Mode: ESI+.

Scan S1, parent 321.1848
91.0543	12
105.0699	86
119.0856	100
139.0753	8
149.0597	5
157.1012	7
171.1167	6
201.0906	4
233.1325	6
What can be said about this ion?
Likely formula C22H24O2 ([M+H]+, ion C22H25O2+). Retention 855 s.
Fragment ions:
- 91.0543 C7H7+
- 105.0699 C8H9+
- 119.0856 C9H11+
- 139.0753 C8H11O2+
- 149.0597 C9H9O2+
- 157.1012 C12H13+
- 171.1167 C13H15+
- 201.0906 C13H13O2+
- 233.1325 C18H17+

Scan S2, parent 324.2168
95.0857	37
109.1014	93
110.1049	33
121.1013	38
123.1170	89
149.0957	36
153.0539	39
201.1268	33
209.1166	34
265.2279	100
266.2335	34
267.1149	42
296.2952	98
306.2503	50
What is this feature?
Tentative composition C18H30NO4+. Retention 849 s.
Fragment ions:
- 95.0857 C7H11+
- 109.1014 C8H13+
- 121.1013 C9H13+
- 123.1170 C9H15+
- 149.0957 C10H13O+
- 153.0539 C8H9O3+
- 209.1166 C12H17O3+

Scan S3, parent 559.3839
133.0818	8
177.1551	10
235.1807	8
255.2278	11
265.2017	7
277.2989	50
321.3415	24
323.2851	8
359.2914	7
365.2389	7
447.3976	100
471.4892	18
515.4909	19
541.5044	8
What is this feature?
Ion formula C30H55O9+; adduct and structure open. A better scan would help confirm this. Some main peaks are unassigned, so the spectrum may be mixed. Retention 859 s.

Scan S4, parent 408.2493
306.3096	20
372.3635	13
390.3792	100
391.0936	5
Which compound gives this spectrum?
Tentative composition C21H34N3O5+. A better scan would help confirm this. Some main peaks are unassigned, so the spectrum may be mixed. Retention 865 s.

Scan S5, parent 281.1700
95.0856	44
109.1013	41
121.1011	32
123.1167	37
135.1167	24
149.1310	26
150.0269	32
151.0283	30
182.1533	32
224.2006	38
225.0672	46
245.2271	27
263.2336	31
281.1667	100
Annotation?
Small ions: 135.1167 C10H15+, 123.1167 C9H15+, 121.1011 C9H13+, 109.1013 C8H13+, 95.0856 C7H11+. Retention 875 s.

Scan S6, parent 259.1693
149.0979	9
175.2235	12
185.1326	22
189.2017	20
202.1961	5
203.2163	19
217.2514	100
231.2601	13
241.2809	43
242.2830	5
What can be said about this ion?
Ion formula C17H23O2+; adduct and structure open. A better scan would help confirm this. Some main peaks are unassigned, so the spectrum may be mixed. Retention 852 s.

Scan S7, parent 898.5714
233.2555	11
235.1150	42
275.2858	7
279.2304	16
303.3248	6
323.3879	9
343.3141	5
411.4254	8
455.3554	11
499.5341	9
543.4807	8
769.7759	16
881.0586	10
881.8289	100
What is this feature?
Ion formula C44H84NO17+; adduct and structure open. A better scan would help confirm this. Some main peaks are unassigned, so the spectrum may be mixed. Retention 872 s.

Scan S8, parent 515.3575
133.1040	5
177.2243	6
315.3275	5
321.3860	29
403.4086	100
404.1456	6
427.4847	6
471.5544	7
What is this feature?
Ion formula C28H51O8+; adduct and structure open. A better scan would help confirm this. Some main peaks are unassigned, so the spectrum may be mixed. Retention 876 s.

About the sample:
Source: Homo sapiens
Instrument: LTQ Orbitrap Velos
Method: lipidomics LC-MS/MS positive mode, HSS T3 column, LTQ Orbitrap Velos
Material: primary human airway epithelial cells
Time: 24 h
Treatment: mock infection
Title: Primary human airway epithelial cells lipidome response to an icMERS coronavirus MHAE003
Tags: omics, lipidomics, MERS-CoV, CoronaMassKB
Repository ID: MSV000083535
